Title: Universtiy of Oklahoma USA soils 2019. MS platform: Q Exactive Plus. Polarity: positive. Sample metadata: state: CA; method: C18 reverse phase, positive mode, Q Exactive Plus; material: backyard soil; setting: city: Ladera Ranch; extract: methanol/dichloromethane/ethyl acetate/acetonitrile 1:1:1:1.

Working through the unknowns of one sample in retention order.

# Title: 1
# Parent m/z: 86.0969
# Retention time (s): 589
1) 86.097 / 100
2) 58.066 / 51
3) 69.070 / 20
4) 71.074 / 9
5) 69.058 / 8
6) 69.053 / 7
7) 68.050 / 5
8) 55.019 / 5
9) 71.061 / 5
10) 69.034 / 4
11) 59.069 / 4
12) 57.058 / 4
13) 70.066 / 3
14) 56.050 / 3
C5H12N+; most likely C5H11N as [M+H]+. No structure assigned.
Peaks:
m/z 86.097 C5H12N+ precursor
m/z 70.066 C4H8N+
m/z 69.070 C5H9+
m/z 58.066 C3H8N+
m/z 56.050 C3H6N+
Chance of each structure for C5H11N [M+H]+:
0.06 pentan-3-imine, CCC(=N)CC
0.04 pentan-2-imine, CCCC(C)=N
0.90 not listed

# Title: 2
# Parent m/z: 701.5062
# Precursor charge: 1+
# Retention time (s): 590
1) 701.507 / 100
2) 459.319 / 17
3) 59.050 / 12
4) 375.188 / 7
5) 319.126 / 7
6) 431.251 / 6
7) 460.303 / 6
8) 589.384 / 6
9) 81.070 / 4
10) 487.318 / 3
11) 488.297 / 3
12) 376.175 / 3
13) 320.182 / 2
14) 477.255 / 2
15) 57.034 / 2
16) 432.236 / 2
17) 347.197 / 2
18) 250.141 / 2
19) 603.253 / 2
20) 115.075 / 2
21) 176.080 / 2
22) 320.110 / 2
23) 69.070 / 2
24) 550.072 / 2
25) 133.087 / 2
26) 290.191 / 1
Small ions: 133.087 C6H13O3+, 81.070 C6H9+, 69.070 C5H9+, 59.050 C3H7O+, 57.034 C3H5O+.

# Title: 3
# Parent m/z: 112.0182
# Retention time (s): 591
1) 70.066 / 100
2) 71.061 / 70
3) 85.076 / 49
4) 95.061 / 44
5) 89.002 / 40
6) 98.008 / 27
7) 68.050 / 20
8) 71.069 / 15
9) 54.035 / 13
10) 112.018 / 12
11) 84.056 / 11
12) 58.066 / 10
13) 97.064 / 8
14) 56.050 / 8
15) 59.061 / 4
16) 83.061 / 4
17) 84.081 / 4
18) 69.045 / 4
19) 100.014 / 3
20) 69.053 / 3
No confident match or formula.

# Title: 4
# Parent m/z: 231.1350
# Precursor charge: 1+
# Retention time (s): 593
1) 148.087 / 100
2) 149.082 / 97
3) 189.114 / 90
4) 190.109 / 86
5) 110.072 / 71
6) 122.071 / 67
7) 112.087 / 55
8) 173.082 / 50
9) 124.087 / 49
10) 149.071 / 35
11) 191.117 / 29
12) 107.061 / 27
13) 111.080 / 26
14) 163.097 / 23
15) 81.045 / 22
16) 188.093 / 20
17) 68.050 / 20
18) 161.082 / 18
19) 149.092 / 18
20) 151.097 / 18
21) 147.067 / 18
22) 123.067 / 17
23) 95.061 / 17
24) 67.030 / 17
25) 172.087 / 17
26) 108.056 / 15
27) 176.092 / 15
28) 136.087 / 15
Ranked ion formulas (unconfirmed): C11H15N6+ (92% of fragment height). Assuming C11H15N6+: assigned ions: 190.109 C9H12N5+, 189.114 C10H13N4+, 188.093 C9H10N5+, 173.082 C9H9N4+, 172.087 C10H10N3+, 163.097 C8H11N4+, 161.082 C8H9N4+, 151.097 C7H11N4+, 149.082 C7H9N4+, 148.087 C8H10N3+, 147.067 C7H7N4+, 136.087 C7H10N3+, 124.087 C6H10N3+, 123.067 C5H7N4+, 122.071 C6H8N3+, 112.087 C5H10N3+, 110.072 C5H8N3+, 108.056 C5H6N3+, 107.061 C6H7N2+, 95.061 C5H7N2+, 81.045 C4H5N2+, 68.050 C4H6N+, 67.030 C3H3N2+.

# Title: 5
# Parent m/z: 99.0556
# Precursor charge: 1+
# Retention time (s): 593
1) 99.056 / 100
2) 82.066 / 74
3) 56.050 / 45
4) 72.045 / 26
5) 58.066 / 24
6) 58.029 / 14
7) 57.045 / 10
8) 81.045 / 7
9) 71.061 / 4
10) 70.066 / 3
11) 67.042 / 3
C4H7N2O+; most likely C4H6N2O as [M+H]+. No structure assigned.
Peaks:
m/z 99.056 C4H7N2O+ precursor
m/z 81.045 C4H5N2+
m/z 72.045 C3H6NO+
m/z 71.061 C3H7N2+
m/z 58.029 C2H4NO+
m/z 57.045 C2H5N2+
m/z 56.050 C3H6N+

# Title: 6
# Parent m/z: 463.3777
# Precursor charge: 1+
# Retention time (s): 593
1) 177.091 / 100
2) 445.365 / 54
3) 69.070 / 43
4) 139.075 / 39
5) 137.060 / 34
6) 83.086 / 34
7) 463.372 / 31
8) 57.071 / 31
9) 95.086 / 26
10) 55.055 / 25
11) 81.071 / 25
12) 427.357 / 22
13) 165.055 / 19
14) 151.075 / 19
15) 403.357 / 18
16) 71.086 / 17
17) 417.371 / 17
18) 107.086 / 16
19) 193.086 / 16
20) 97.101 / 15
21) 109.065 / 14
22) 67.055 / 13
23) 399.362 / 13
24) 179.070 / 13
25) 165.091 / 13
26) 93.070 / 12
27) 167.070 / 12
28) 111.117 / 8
C29H51O4+; most likely C29H50O4 as [M+H]+. No structure assigned.
Peaks:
m/z 427.357 C29H47O2+
m/z 403.357 C27H47O2+
m/z 399.362 C28H47O+
m/z 193.086 C11H13O3+
m/z 179.070 C10H11O3+
m/z 177.091 C11H13O2+
m/z 167.070 C9H11O3+
m/z 165.091 C10H13O2+
m/z 165.055 C9H9O3+
m/z 151.075 C9H11O2+
m/z 139.075 C8H11O2+
m/z 137.060 C8H9O2+
m/z 111.117 C8H15+
m/z 109.065 C7H9O+
m/z 107.086 C8H11+
m/z 97.101 C7H13+
m/z 95.086 C7H11+
m/z 93.070 C7H9+
m/z 83.086 C6H11+
m/z 81.071 C6H9+
m/z 71.086 C5H11+
m/z 69.070 C5H9+
m/z 67.055 C5H7+
m/z 57.071 C4H9+
m/z 55.055 C4H7+
Chance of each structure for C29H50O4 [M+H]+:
0.12 CC1=C(C)C(=O)C2(CCC(C)(O)CCCC(C)CCCC(C)CCCC(C)C)OC2(C)C1=O
0.08 Alpha-Tocospiro A, CC(=O)C1(O)C(C)=C(C)C(=O)C12CCC(C)(CCCC(C)CCCC(C)CCCC(C)C)O2
0.08 CC1=C(CCC(C)(O)CCCC(C)CCCC(C)CCCC(C)C)C(=O)C2(C)OC2(C)C1=O
0.06 CC(=O)C12OC(C)(CCCC(C)CCCC(C)CCCC(C)C)CCC1(O)C(=O)C(C)=C2C
0.04 CC1=C(C)C(=O)C2(CCC(C)(CCCC(C)CCCC(C)CCCC(C)C)O2)C(C)(O)C1=O
0.62 not listed

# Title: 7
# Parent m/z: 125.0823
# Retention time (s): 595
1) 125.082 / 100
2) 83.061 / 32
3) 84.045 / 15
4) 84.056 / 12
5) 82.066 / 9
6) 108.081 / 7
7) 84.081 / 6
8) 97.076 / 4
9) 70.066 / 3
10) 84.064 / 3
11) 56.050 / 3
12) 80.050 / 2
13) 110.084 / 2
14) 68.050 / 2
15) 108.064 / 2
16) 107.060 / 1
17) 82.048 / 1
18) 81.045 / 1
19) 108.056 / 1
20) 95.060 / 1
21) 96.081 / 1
Small ions: 108.081 C7H10N+, 97.076 C5H9N2+, 84.081 C5H10N+, 84.045 C4H6NO+, 83.061 C4H7N2+, 82.066 C5H8N+, 80.050 C5H6N+, 70.066 C4H8N+, 68.050 C4H6N+, 56.050 C3H6N+. Often a marker: 84.081 (lysine or pipecolate immonium), 84.045 (glutamate or glutamine fragment); isomers are possible.

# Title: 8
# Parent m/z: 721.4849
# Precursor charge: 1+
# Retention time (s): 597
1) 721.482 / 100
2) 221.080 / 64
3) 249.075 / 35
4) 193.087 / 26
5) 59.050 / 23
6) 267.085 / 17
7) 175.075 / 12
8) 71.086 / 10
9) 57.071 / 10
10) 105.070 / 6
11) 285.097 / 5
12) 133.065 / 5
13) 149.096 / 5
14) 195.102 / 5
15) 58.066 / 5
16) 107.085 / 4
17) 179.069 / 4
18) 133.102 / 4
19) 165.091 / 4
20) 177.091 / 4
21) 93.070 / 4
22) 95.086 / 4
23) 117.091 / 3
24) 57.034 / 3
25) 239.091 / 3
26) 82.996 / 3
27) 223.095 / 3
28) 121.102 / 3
Small ions: 149.096 C10H13O+, 133.102 C10H13+, 117.091 C6H13O2+, 107.085 C8H11+, 105.070 C8H9+, 95.086 C7H11+, 93.070 C7H9+, 71.086 C5H11+, 59.050 C3H7O+, 58.066 C3H8N+, 57.071 C4H9+.

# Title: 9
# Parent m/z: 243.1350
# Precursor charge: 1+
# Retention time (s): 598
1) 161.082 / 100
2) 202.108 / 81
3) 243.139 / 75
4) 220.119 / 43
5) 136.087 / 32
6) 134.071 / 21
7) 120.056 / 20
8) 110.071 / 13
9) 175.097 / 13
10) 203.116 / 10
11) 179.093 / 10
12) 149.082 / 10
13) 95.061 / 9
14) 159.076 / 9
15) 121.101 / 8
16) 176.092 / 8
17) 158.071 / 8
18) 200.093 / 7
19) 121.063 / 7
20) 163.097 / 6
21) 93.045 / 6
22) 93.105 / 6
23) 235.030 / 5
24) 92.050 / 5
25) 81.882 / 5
Small ions: 159.076 C6H11N2O3+, 158.071 C9H8N3+, 136.087 C7H10N3+, 134.071 C7H8N3+, 121.101 C9H13+, 110.071 C5H8N3+, 95.061 C5H7N2+, 93.045 C5H5N2+, 92.050 C6H6N+.

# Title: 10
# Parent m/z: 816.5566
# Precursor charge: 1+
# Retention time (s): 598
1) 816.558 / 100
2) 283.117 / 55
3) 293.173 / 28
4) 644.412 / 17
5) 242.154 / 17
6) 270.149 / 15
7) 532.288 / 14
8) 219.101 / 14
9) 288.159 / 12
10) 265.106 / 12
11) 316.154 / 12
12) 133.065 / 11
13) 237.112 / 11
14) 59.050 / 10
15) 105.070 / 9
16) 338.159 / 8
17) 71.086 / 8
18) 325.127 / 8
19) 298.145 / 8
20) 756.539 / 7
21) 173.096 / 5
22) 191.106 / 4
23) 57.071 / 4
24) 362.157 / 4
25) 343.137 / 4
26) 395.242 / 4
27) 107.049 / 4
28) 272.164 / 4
Mass differences fit C2H4O2 to 756.539. Small ions: 107.049 C7H7O+, 105.070 C8H9+, 71.086 C5H11+, 59.050 C3H7O+, 57.071 C4H9+.

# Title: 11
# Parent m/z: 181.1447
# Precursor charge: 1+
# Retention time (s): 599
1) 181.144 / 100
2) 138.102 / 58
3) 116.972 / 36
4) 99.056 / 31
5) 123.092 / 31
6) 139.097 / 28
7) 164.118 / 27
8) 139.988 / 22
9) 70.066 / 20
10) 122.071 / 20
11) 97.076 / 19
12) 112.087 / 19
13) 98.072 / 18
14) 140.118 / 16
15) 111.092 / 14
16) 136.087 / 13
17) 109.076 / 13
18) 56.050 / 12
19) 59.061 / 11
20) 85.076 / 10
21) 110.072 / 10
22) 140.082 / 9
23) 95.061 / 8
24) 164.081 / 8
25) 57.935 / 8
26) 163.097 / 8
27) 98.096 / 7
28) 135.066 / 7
Best ion formula, uncertain: C9H17N4+.
Peaks:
m/z 181.144 C9H17N4+ precursor
m/z 164.118 C9H14N3+
m/z 140.118 C7H14N3+
m/z 139.097 C6H11N4+
m/z 138.102 C7H12N3+
m/z 136.087 C7H10N3+
m/z 123.092 C7H11N2+
m/z 122.071 C6H8N3+
m/z 112.087 C5H10N3+
m/z 111.092 C6H11N2+
m/z 110.072 C5H8N3+
m/z 109.076 C6H9N2+
m/z 98.096 C6H12N+
m/z 98.072 C4H8N3+
m/z 97.076 C5H9N2+
m/z 95.061 C5H7N2+
m/z 85.076 C4H9N2+
m/z 70.066 C4H8N+
m/z 59.061 C2H7N2+
m/z 56.050 C3H6N+

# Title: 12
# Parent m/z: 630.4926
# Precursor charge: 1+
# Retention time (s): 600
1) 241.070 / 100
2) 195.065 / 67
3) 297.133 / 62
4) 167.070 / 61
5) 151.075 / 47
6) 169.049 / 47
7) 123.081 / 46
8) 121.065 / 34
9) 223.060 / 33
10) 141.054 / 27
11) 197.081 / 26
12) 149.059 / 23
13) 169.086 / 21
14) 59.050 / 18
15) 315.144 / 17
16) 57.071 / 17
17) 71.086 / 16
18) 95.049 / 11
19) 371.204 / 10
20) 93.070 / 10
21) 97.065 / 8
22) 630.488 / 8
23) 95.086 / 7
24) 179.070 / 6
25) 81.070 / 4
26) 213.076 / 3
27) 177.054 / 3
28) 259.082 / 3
C35H68NO8+; most likely C35H64O8 as [M+NH4]+. No structure assigned.
Peaks:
m/z 630.488 C35H68NO8+ precursor
m/z 315.144 C15H23O7+
m/z 297.133 C15H21O6+
m/z 241.070 C11H13O6+
m/z 223.060 C11H11O5+
m/z 197.081 C10H13O4+
m/z 195.065 C10H11O4+
m/z 179.070 C10H11O3+
m/z 169.086 C9H13O3+
m/z 169.049 C8H9O4+
m/z 167.070 C9H11O3+
m/z 151.075 C9H11O2+
m/z 149.059 C9H9O2+
m/z 141.054 C7H9O3+
m/z 123.081 C8H11O+
m/z 121.065 C8H9O+
m/z 97.065 C6H9O+
m/z 95.086 C7H11+
m/z 95.049 C6H7O+
m/z 93.070 C7H9+
m/z 71.086 C5H11+
m/z 59.050 C3H7O+
m/z 57.071 C4H9+

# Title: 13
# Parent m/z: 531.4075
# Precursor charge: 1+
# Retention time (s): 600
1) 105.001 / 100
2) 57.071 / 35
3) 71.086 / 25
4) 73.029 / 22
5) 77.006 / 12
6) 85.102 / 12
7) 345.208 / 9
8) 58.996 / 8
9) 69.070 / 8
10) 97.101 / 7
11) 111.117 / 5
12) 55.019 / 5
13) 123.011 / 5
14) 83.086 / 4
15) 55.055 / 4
Likely CCCCCCCCCCCCOC(=O)CCSCCC(=O)OCCCCCCC(O)CCCCC or a close isomer (C30H58O5S, [M+H]+). Class: Carboxylic acids and derivatives.
Peaks:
m/z 123.011 C3H7O3S+
m/z 111.117 C8H15+
m/z 105.001 C3H5O2S+
m/z 97.101 C7H13+
m/z 85.102 C6H13+
m/z 83.086 C6H11+
m/z 77.006 C2H5OS+
m/z 73.029 C3H5O2+
m/z 71.086 C5H11+
m/z 69.070 C5H9+
m/z 58.996 C2H3S+
m/z 57.071 C4H9+
m/z 55.055 C4H7+
m/z 55.019 C3H3O+
Chance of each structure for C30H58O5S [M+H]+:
0.30 Didodecyl 3,3'-sulphinylbispropionate, CCCCCCCCCCCCOC(=O)CC[S+]([O-])CCC(=O)OCCCCCCCCCCCC
0.05 CCCCCCCCCCCCOC(=O)CCSCCC(=O)OCCCCCCC(O)CCCCC
0.04 CCCCCCCCCCCCOC(=O)CCSCC(O)C(=O)OCCCCCCCCCCCC
0.03 CC(C)CCCCCCCCCOC(=O)CC[S+]([O-])CCC(=O)OCCCCCCCCCC(C)C (in silico)
0.03 CCCCCCCCCCCCOC(=O)CCSCCC(=O)OCCCCCCCCCCCCO (in silico)
0.55 not listed

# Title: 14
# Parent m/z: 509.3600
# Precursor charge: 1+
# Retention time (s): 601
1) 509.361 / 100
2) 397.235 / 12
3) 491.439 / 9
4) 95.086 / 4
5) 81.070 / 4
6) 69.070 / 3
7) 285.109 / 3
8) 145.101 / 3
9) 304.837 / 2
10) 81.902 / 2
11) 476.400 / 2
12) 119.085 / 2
Best ion formula, uncertain: C31H50NaO4+.
Peaks:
m/z 509.361 C31H50NaO4+ precursor
m/z 397.235 C23H34NaO4+
m/z 285.109 C15H18NaO4+
m/z 145.101 C11H13+
m/z 119.085 C9H11+
m/z 95.086 C7H11+
m/z 81.070 C6H9+
m/z 69.070 C5H9+

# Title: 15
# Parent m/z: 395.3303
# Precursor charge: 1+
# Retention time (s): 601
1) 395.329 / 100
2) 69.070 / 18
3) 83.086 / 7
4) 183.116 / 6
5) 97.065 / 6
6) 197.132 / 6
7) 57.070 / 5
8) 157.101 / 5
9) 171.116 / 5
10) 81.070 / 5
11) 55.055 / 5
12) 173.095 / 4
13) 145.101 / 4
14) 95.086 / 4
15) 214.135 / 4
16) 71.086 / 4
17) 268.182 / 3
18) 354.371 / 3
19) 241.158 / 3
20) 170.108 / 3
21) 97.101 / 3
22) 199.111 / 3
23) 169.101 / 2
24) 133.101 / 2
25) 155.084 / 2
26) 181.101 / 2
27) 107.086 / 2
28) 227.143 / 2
[M+H]+ of C28H42O; best candidate, uncertain: CC(C)C(C)CCC(C)C1CCC2=C3C=CC4=CC(=O)CCC4(C)C3CCC21C. Class: Steroids and steroid derivatives.
Peaks:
m/z 395.329 C28H43O+ precursor
m/z 268.182 C19H24O+•
m/z 227.143 C16H19O+
m/z 214.135 C15H18O+•
m/z 199.111 C14H15O+
m/z 197.132 C15H17+
m/z 183.116 C14H15+
m/z 181.101 C14H13+
m/z 173.095 C12H13O+
m/z 171.116 C13H15+
m/z 169.101 C13H13+
m/z 157.101 C12H13+
m/z 145.101 C11H13+
m/z 133.101 C10H13+
m/z 107.086 C8H11+
m/z 97.101 C7H13+
m/z 97.065 C6H9O+
m/z 95.086 C7H11+
m/z 83.086 C6H11+
m/z 81.070 C6H9+
m/z 71.086 C5H11+
m/z 69.070 C5H9+
m/z 57.070 C4H9+
m/z 55.055 C4H7+
Chance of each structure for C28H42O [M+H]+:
0.60 CC(C)C(C)CCC(C)C1CCC2=C3C=CC4=CC(=O)CCC4(C)C3CCC21C
0.40 not listed

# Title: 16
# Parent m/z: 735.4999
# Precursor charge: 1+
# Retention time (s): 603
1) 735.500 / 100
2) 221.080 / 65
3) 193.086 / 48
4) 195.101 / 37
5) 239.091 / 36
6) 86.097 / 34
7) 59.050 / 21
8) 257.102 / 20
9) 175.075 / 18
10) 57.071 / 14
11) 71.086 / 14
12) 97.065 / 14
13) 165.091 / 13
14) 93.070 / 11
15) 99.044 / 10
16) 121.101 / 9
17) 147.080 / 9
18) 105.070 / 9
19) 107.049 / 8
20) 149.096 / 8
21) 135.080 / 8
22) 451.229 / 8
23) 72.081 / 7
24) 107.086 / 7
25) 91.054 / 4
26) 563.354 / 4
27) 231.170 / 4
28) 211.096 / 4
Small ions: 121.101 C9H13+, 107.086 C8H11+, 107.049 C7H7O+, 105.070 C8H9+, 99.044 C5H7O2+, 97.065 C6H9O+, 93.070 C7H9+, 91.054 C7H7+, 86.097 C5H12N+, 72.081 C4H10N+, 71.086 C5H11+, 59.050 C3H7O+, 57.071 C4H9+. Often a marker: 86.097 (leucine or isoleucine immonium); isomers are possible.

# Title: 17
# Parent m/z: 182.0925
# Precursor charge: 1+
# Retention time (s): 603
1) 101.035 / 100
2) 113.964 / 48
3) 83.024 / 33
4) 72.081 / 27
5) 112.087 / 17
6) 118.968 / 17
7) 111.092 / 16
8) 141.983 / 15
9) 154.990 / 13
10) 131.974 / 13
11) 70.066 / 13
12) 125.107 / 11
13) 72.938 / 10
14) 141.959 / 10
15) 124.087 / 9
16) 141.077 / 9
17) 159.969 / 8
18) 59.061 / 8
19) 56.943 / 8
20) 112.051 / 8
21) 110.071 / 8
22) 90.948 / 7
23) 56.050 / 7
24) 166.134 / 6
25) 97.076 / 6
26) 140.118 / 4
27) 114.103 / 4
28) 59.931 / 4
Best ion formula, uncertain: C8H12N3O2+. This scan alone may not settle the call.
Peaks:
m/z 124.087 C6H10N3+
m/z 112.087 C5H10N3+
m/z 112.051 C4H6N3O+
m/z 111.092 C6H11N2+
m/z 110.071 C5H8N3+
m/z 101.035 C3H5N2O2+
m/z 97.076 C5H9N2+
m/z 83.024 C3H3N2O+
m/z 72.081 C4H10N+
m/z 70.066 C4H8N+
m/z 59.061 C2H7N2+
m/z 56.050 C3H6N+
Chance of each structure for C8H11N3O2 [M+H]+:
0.10 CC(=O)C(=O)NCCc1cnc[nH]1 (in silico)
0.04 2-(ethenylamino)-3-(1H-imidazol-5-yl)propanoic acid, C=CNC(Cc1cnc[nH]1)C(=O)O
0.86 not listed

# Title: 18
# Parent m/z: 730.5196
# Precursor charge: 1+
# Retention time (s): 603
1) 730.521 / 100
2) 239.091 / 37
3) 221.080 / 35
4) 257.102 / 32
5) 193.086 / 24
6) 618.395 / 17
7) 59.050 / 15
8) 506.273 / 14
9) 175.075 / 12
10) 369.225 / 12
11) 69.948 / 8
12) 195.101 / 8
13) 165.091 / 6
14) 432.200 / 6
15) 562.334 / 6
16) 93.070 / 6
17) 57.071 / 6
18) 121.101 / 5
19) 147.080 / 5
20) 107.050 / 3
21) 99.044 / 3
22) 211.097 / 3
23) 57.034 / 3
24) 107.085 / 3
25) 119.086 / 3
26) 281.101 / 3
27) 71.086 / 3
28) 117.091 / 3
Small ions: 121.101 C9H13+, 119.086 C9H11+, 117.091 C6H13O2+, 107.085 C8H11+, 107.050 C7H7O+, 99.044 C5H7O2+, 93.070 C7H9+, 71.086 C5H11+, 59.050 C3H7O+, 57.071 C4H9+, 57.034 C3H5O+.

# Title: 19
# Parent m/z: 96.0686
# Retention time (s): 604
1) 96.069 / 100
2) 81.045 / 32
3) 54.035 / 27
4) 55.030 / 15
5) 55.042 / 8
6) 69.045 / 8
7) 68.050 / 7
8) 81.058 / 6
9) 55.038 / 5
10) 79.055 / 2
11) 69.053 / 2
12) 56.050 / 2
Small ions: 81.045 C4H5N2+, 69.045 C3H5N2+, 68.050 C4H6N+, 56.050 C3H6N+, 55.030 C2H3N2+, 54.035 C3H4N+.
